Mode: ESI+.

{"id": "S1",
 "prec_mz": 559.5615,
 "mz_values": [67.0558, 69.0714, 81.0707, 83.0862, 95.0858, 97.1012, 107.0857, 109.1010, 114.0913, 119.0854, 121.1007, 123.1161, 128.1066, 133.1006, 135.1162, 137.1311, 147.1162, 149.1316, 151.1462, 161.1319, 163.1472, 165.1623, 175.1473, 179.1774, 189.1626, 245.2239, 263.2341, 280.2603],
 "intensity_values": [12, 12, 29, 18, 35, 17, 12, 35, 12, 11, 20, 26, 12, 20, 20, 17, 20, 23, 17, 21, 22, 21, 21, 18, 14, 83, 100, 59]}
Fragments with one fitting formula: 97.1012 C7H13+, 95.0858 C7H11+, 83.0862 C6H11+, 81.0707 C6H9+, 69.0714 C5H9+, 67.0558 C5H7+. RT = 506 s

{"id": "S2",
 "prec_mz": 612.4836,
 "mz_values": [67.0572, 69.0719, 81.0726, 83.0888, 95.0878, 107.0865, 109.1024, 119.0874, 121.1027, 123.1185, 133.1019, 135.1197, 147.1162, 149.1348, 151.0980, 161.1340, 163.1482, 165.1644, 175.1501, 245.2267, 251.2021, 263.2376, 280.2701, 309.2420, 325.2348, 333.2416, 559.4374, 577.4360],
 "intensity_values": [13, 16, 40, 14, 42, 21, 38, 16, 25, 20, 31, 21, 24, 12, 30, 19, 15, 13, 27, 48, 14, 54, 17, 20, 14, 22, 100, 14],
 "ann": ["", "", "", "", "", "C8H11+", "C8H13+", "", "C9H13+", "C9H15+", "C10H13+", "", "C11H15+", "", "C6H15O4+", "C12H17+", "C12H19+", "C12H21+", "C13H19+", "C18H29+", "C16H27O2+", "C18H31O+", "", "C19H33O3+", "C19H33O4+", "C21H33O3+", "C35H59O5+ (2 H2O + NH3 lost)", ""]}
Ion formula probably C35H66NO7+. (p = 0.56). RT = 506 s.
Possible structures for C35H62O7 [M+NH4]+ (probability): mosin B, CCCCCCCCCCCCC(O)C1CCC(C(O)CCCCCC(=O)CCCCC(O)CC2=CC(C)OC2=O)O1 0.14; Annonacinone, CCCCCCCCCCCCC(O)C1CCC(C(O)CCCCC(=O)CCCCCC(O)CC2=CC(C)OC2=O)O1 0.04; none of these 0.82

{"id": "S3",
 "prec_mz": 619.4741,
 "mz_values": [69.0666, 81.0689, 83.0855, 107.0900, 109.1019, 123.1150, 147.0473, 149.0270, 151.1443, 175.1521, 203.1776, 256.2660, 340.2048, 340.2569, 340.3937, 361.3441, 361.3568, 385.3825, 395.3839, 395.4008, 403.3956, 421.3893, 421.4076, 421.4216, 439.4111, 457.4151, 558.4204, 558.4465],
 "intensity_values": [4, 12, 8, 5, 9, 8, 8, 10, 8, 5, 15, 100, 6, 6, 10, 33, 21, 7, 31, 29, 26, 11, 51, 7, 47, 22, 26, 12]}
Ion formula probably C34H67O9+. This scan alone may not settle the call. RT = 507 s

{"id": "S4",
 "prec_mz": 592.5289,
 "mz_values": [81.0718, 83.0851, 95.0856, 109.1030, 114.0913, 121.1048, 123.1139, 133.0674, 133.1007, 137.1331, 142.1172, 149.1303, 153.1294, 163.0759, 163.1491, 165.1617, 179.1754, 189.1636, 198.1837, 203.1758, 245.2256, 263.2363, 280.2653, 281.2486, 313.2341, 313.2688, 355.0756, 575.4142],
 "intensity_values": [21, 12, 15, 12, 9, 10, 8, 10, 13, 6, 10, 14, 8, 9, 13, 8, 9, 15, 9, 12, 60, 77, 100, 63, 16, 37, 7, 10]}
Fragments with one fitting formula: 163.1491 C12H19+, 137.1331 C10H17+, 83.0851 C6H11+. RT = 509 s

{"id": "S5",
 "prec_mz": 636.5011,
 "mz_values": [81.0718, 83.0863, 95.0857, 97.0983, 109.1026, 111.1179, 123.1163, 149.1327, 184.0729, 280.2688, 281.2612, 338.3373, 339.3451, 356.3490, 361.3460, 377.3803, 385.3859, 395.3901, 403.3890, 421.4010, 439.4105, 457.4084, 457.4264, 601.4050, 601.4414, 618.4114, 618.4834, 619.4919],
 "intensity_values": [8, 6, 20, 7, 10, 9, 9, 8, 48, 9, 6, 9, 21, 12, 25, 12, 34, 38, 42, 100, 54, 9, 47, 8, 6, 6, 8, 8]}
Fragments with one fitting formula: 149.1327 C11H17+, 111.1179 C8H15+, 109.1026 C8H13+, 95.0857 C7H11+, 83.0863 C6H11+. RT = 511 s

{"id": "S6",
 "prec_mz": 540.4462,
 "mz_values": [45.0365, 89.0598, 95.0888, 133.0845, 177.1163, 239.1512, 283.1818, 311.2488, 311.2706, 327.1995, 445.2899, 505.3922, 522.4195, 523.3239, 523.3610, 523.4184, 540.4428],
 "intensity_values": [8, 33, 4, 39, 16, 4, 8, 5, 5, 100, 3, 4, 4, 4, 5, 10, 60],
 "ann": ["", "", "", "", "", "", "", "", "", "C14H31O8+", "", "", "", "", "", "C28H59O8+ (NH3 lost)", "precursor"]}
Tentatively CCCCCCCCCCCCCCOCCOCCOCCOCCOCCOCCOCCO or a related isomer (C28H58O8, [M+NH4]+). Class: Organooxygen compounds. (p = 0.57). RT = 513 s.
Possible structures for C28H58O8 [M+NH4]+ (probability): CCCCCCCCCCCCCCOCCOCCOCCOCCOCCOCCOCCO 0.57; none of these 0.43

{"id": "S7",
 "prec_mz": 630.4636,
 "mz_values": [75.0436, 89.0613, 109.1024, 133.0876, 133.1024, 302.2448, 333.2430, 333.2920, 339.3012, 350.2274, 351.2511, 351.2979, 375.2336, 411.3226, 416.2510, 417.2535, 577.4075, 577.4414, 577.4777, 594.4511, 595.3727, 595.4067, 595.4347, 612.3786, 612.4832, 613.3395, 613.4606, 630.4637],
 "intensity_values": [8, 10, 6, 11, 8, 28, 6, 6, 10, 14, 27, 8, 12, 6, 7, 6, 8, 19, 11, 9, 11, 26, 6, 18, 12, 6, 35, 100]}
Fragments with one fitting formula: 109.1024 C8H13+, 89.0613 C4H9O2+, 75.0436 C3H7O2+. Possible markers: 89.0613 (polyethylene glycol unit). RT = 513 s

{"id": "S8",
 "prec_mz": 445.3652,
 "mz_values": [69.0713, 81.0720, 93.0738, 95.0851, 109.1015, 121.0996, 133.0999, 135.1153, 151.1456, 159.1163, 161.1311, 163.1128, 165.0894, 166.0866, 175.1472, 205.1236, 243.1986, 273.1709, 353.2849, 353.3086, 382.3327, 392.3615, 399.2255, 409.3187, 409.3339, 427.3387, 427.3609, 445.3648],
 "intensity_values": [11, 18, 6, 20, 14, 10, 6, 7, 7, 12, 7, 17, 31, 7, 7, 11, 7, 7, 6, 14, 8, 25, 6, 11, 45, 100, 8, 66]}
Fragments with one fitting formula: 109.1015 C8H13+, 69.0713 C5H9+. RT = 513 s

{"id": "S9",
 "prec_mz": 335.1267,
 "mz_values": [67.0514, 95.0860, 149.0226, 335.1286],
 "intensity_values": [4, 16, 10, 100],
 "ann": ["", "C7H11+", "", "precursor"]}
Ion formula probably C19H20NaO4+. (p = 0.54). RT = 514 s

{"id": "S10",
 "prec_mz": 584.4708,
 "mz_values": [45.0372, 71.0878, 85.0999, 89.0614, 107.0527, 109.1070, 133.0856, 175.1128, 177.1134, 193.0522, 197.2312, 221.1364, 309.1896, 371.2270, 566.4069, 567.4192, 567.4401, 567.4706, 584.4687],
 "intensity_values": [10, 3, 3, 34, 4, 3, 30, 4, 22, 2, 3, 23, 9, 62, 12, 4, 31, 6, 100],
 "ann": ["", "", "C6H13+", "", "", "", "C6H13O3+", "C12H15O+", "C8H17O4+", "", "", "", "C14H29O7+", "C16H35O9+", "", "", "", "", "precursor"]}
C30H66NO9+; most likely C30H62O9 as [M+NH4]+. No structure assigned. (p = 0.78). RT = 514 s.
Possible structures for C30H62O9 [M+NH4]+ (probability): CCCCCCCCCCCCCCOCCOCCOCCOCCOCCOCCOCCOCCO 0.43; CCCCCCCCCCCCC(C)OCCOCCOCCOCCOCCOCCOCCOCCO (in silico) 0.05; none of these 0.52

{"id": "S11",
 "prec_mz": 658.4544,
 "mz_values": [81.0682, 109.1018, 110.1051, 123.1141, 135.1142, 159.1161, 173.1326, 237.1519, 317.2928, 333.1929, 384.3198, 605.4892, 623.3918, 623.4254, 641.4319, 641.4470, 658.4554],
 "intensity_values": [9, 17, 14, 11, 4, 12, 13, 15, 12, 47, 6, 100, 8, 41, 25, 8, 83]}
Precursor loses NH3 to 641.4319. Fragments with one fitting formula: 109.1018 C8H13+. RT = 514 s

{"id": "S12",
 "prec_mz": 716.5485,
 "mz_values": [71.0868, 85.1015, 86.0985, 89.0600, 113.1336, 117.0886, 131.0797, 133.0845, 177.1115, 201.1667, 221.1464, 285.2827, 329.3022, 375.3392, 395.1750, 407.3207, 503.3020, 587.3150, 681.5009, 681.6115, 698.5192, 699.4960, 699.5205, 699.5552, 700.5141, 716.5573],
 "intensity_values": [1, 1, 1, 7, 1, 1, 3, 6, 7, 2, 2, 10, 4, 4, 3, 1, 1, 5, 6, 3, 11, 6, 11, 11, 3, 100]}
Precursor loses NH3 to 699.5205. Fragments with one fitting formula: 89.0600 C4H9O2+, 85.1015 C6H13+, 71.0868 C5H11+. Possible markers: 89.0600 (polyethylene glycol unit). RT = 514 s

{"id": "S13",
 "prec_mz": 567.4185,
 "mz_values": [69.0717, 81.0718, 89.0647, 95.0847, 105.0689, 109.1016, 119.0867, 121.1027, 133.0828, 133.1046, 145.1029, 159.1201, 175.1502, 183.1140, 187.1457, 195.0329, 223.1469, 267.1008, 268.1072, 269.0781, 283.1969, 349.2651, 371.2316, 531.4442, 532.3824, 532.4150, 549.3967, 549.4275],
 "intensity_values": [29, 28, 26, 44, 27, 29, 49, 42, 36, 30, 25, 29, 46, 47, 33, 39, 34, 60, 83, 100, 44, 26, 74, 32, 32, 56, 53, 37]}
Precursor loses H2O + NH3 to 532.3824, HCl to 531.4442. Fragments with one fitting formula: 121.1027 C9H13+, 109.1016 C8H13+. RT = 515 s

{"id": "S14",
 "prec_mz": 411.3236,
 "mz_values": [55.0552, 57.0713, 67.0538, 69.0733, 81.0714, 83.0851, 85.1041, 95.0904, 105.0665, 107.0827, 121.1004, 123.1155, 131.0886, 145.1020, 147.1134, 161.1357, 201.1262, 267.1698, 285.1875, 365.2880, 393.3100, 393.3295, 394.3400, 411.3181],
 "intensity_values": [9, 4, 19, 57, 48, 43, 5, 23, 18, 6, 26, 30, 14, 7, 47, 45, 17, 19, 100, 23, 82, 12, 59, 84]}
Fragments with one fitting formula: 145.1020 C11H13+, 83.0851 C6H11+, 81.0714 C6H9+, 55.0552 C4H7+. RT = 515 s

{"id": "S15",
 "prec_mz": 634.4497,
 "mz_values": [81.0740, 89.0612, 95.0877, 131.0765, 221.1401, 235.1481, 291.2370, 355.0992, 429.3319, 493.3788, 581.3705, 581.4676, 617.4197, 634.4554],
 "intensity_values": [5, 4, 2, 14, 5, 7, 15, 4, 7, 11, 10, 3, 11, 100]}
Precursor loses NH3 to 617.4197. Fragments with one fitting formula: 89.0612 C4H9O2+. Possible markers: 89.0612 (polyethylene glycol unit). RT = 516 s

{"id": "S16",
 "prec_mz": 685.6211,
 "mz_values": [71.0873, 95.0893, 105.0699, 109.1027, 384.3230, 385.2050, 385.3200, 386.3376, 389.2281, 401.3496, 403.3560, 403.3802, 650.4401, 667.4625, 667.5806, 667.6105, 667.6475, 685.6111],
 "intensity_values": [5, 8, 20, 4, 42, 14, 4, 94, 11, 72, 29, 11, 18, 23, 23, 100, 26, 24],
 "ann": ["", "", "C8H9+", "", "C26H42NO+", "", "", "", "", "C26H45N2O+", "C27H47O2+", "", "", "", "", "C44H79N2O2+ (H2O lost)", "", ""]}
C44H81N2O3+; most likely C44H80N2O3 as [M+H]+. No structure assigned. Class: Fatty Acyls. (p = 0.81). RT = 516 s.
Possible structures for C44H80N2O3 [M+H]+ (probability): CCCCCCCCCCCCCCCCCC(=O)NCc1cccc(CNC(=O)CCCCCCCCCCC(O)CCCCCC)c1 0.22; CCCCCCCCCCCCCCCCCC(=O)NCc1cccc(CNC(=O)CCCCCCCCCCCCCCCCCO)c1 (in silico) 0.03; none of these 0.75

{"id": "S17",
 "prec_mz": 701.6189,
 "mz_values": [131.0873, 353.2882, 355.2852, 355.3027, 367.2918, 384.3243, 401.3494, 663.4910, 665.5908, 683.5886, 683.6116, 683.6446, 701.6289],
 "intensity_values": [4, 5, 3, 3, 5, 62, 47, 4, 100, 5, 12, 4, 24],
 "ann": ["", "", "", "", "", "", "", "", "", "", "C44H79N2O3+ (H2O lost)", "", ""]}
Ion formula probably C44H81N2O4+. (p = 0.83). RT = 516 s

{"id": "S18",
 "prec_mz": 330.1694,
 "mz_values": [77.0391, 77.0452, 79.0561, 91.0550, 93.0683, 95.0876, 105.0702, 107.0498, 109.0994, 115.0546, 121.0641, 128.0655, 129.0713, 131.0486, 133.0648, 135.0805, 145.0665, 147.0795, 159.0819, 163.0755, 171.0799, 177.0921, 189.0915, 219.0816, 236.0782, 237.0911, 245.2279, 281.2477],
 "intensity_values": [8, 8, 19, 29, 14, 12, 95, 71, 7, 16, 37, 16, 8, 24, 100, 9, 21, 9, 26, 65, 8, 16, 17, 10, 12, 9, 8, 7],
 "ann": ["C6H5+", "", "", "C7H7+", "", "", "C8H9+", "C7H7O+", "", "C9H7+", "C8H9O+", "", "", "C9H7O+", "C9H9O+", "C9H11O+", "C10H9O+", "C10H11O+", "C11H11O+", "C10H11O2+", "C12H11O+", "C11H13O2+", "C12H13O2+", "C16H11O+", "", "C16H13O2+ (C3H11NO2 lost)", "", ""]}
Tentatively c1cc(OCC2CO2)ccc1Cc1ccc(OCC2CO2)cc1 or a related isomer (C19H20O4, [M+NH4]+). Class: Benzene and substituted derivatives. (p = 0.55). RT = 517 s.
Possible structures for C19H20O4 [M+NH4]+ (probability): c1cc(OCC2CO2)ccc1Cc1ccc(OCC2CO2)cc1 0.30; c1ccc(OCC2CO2)c(Cc2ccccc2OCC2CO2)c1 0.12; c1ccc(OCC2CO2)c(Cc2ccc(OCC3CO3)cc2)c1 0.07; none of these 0.51

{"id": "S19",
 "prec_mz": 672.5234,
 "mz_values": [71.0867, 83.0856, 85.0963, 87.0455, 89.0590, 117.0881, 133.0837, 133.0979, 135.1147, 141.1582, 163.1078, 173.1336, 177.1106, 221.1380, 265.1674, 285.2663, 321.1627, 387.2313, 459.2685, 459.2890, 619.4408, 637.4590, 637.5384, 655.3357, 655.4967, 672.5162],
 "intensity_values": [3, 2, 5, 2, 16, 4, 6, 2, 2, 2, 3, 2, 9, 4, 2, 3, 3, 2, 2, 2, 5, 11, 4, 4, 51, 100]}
Precursor loses NH3 to 655.4967. Fragments with one fitting formula: 89.0590 C4H9O2+, 71.0867 C5H11+. Possible markers: 89.0590 (polyethylene glycol unit). RT = 517 s

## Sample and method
Source given for the study: unidentified soil organisms
Instrument: TripleTOF 5600
Method: positive mode, TripleTOF 5600
Material: soil
Study: Nitrogen deposition soil samples
Repository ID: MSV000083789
